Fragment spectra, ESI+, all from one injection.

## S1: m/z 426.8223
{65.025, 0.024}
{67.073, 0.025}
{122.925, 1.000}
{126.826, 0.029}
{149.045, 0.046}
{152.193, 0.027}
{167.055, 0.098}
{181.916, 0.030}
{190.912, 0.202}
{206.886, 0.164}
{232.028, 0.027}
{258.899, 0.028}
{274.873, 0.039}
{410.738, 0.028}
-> Reads as inorganic or metal-containing ion. Confidence 0.80. RT = 3.0 min

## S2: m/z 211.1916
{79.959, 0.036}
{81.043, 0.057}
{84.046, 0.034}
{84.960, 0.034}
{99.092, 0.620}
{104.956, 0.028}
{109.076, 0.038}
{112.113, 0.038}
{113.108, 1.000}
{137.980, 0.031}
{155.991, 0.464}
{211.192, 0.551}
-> Ion formula probably C11H23N4+. Confidence 0.87. RT = 3.0 min.
Assigned peaks: 99.092 = C5H11N2+; 113.108 = C6H13N2+ (C5H10N2 lost); 211.192 = C11H23N4+ (precursor)

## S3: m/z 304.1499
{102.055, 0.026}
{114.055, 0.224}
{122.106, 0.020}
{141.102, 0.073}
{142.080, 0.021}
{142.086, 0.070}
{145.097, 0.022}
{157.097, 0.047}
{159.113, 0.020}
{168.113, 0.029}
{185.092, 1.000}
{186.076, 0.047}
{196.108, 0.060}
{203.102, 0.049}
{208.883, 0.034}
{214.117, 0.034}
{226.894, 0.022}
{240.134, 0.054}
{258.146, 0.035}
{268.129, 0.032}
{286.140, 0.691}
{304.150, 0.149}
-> [M+H]+ of C12H21N3O6, probably Nicotianamine, NC(CCNC(CCN1CCC1C(=O)O)C(=O)O)C(=O)O. Likely class: Carboxylic acids and derivatives. Confidence 0.75. RT = 3.1 min.
Assigned peaks: 114.055 = C5H8NO2+ from *CN1CCC1C(=O)O; 141.102 = C7H13N2O+; 142.086 = C7H12NO2+; 157.097 = C7H13N2O2+; 185.092 = C8H13N2O3+; 186.076 = C8H12NO4+ from *C(CCN1CCC1C(=O)O)C(=O)O; 196.108 = C9H14N3O2+; 240.134 = C11H18N3O3+ (CH2O2 + H2O lost); 304.150 = C12H22N3O6+ (precursor)
Chance of each structure for C12H21N3O6 [M+H]+: Nicotianamine, NC(CCNC(CCN1CCC1C(=O)O)C(=O)O)C(=O)O: 75%; other: 25%

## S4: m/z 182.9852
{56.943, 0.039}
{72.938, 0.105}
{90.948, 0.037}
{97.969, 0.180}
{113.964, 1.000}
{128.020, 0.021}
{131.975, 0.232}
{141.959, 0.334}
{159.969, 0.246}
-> Reads as inorganic or metal-containing ion. Confidence 0.80. RT = 3.1 min

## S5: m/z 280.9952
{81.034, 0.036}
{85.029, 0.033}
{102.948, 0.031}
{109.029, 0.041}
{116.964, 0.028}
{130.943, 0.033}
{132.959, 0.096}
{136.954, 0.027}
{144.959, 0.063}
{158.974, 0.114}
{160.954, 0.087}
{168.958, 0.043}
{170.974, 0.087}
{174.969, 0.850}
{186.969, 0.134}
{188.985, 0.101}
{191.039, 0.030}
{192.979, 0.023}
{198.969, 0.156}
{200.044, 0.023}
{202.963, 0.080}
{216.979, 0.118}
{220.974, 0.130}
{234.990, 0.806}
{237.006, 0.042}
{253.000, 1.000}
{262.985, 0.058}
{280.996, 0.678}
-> Reads as inorganic or metal-containing ion. Confidence 0.80. RT = 3.1 min

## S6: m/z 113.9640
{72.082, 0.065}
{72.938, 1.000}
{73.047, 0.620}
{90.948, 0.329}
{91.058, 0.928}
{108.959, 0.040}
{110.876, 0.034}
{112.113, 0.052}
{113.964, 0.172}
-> Reads as iron adduct ion (FeC2H4NO+). A better scan would help confirm this. Confidence 0.95. RT = 3.1 min

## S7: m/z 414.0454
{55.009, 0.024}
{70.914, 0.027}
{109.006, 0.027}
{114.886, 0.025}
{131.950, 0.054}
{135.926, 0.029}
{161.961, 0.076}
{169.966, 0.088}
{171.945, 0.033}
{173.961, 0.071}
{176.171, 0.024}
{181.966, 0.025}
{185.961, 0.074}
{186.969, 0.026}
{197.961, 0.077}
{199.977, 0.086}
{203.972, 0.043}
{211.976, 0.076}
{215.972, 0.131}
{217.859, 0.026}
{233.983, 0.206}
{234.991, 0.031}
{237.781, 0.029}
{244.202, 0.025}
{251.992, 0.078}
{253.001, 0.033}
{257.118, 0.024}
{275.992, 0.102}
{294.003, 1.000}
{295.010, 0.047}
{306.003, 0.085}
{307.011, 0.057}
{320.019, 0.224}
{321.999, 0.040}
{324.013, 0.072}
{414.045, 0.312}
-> Reads as inorganic or metal-containing ion. A better scan would help confirm this. Confidence 0.78. RT = 3.1 min

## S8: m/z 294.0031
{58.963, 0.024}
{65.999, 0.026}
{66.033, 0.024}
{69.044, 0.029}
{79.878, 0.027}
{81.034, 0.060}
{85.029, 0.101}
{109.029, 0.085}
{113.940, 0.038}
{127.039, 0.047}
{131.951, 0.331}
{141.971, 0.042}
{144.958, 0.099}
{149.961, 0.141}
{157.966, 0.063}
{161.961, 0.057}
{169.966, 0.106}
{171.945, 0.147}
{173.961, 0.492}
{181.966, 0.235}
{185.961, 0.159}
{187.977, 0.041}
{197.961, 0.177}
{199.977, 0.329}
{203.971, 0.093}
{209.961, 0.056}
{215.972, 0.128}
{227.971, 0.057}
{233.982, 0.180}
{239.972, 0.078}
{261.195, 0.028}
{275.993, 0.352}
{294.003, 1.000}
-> Reads as inorganic or metal-containing ion. Confidence 0.80. RT = 3.1 min

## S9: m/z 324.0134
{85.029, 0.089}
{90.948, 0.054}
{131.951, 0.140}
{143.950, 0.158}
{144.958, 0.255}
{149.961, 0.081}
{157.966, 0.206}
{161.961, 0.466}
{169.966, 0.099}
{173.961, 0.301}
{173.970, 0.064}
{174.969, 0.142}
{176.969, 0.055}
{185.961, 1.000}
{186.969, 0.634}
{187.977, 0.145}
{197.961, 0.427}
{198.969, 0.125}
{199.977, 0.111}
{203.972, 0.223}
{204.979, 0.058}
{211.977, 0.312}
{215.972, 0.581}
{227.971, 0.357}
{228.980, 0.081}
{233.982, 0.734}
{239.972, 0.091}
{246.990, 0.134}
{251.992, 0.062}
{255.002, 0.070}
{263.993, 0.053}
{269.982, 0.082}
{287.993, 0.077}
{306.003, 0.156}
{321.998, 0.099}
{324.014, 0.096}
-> Reads as inorganic or metal-containing ion. Confidence 0.80. RT = 3.2 min

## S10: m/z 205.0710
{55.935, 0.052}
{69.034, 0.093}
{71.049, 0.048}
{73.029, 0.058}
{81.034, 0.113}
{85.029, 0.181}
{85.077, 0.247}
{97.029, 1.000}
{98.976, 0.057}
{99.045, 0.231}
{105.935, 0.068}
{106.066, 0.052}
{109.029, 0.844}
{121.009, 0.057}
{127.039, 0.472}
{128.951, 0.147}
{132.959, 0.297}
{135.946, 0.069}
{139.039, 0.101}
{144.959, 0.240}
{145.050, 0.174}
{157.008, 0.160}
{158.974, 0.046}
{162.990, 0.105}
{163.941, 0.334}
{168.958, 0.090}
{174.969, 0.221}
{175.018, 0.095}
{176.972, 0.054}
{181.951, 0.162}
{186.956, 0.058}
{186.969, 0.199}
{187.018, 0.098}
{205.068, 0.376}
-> Ion formula probably C8H13O6+. Confidence 0.83. RT = 3.3 min.
Assigned peaks: 69.034 = C4H5O+; 71.049 = C4H7O+; 73.029 = C3H5O2+; 81.034 = C5H5O+; 85.029 = C4H5O2+; 97.029 = C5H5O2+; 99.045 = C5H7O2+; 109.029 = C6H5O2+ (C2H8O4 lost); 127.039 = C6H7O3+ (C2H6O3 lost); 139.039 = C7H7O3+ (CH6O3 lost); 145.050 = C6H9O4+ (C2H4O2 lost)
Chance of each structure for C8H12O6 [M+H]+: CC(=O)OC1C(O)C2COC(O2)C1O: 6%; CC(=O)OCC1OC2OC2C(O)C1O: 6%; other: 88%

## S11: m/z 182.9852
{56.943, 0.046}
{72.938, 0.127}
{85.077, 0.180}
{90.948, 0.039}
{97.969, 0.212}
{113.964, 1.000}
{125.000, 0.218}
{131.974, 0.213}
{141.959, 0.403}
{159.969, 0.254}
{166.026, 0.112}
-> Reads as inorganic or metal-containing ion. Confidence 0.80. RT = 3.5 min

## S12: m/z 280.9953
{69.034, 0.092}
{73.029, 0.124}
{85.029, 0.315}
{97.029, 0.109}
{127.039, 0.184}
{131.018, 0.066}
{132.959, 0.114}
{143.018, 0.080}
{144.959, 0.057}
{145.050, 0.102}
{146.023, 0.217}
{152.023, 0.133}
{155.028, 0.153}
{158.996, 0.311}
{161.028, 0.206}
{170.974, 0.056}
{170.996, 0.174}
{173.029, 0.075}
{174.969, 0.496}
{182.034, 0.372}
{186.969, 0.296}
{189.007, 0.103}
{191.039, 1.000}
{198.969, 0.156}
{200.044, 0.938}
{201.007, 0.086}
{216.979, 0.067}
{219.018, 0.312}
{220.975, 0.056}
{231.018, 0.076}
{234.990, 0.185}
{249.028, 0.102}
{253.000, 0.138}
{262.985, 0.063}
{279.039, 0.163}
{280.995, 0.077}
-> Neutral losses: CO to 253.000, CH2O2 to 234.990. Small ions: 127.039 C6H7O3+, 97.029 C5H5O2+, 85.029 C4H5O2+, 73.029 C3H5O2+, 69.034 C4H5O+. RT = 3.5 min

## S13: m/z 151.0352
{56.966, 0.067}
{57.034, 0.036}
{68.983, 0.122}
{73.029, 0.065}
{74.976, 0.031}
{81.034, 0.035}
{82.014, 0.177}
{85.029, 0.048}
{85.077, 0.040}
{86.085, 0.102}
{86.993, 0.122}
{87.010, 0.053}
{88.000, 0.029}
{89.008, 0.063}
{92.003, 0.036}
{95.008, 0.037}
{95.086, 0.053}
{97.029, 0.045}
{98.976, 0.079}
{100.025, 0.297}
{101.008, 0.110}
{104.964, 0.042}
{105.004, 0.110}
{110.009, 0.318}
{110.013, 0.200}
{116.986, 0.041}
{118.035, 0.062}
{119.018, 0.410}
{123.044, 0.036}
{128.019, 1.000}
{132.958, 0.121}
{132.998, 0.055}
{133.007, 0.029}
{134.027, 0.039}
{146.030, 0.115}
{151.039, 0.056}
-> Reads as magnesium adduct ion (MgC5H7N2O2+). A better scan would help confirm this. Confidence 0.77. RT = 3.5 min

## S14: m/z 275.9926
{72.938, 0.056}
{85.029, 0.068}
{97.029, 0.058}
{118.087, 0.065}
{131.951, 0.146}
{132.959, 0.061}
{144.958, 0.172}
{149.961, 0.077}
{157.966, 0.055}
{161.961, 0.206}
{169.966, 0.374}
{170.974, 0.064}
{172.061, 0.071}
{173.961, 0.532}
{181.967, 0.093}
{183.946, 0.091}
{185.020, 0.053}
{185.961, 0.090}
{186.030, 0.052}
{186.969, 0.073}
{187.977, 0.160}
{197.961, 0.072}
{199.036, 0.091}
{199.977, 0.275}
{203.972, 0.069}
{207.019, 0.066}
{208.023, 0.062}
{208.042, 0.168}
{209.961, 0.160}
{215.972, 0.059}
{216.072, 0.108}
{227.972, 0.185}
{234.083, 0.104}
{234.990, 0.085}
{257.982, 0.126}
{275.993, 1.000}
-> Reads as inorganic or metal-containing ion. Confidence 0.80. RT = 3.5 min

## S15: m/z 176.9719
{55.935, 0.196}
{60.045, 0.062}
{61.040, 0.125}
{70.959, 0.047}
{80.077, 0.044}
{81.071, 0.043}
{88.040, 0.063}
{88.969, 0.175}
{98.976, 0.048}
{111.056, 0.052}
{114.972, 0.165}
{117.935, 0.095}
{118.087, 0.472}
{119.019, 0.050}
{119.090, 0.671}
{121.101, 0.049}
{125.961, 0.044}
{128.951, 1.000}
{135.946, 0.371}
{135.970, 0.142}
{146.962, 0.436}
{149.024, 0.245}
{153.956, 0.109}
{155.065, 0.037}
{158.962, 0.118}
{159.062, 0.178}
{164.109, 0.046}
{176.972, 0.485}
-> Reads as inorganic or metal-containing ion. Confidence 0.80. RT = 3.5 min

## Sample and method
Organism: Gossypium
MS platform: Q Exactive
Preparation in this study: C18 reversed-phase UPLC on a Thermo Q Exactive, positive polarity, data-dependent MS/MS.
Sample: method: C18 reversed phase UPLC, positive mode, Q Exactive; material: cotton leaves
Data set: Massive Cotton pos gutcontent faeces
Repository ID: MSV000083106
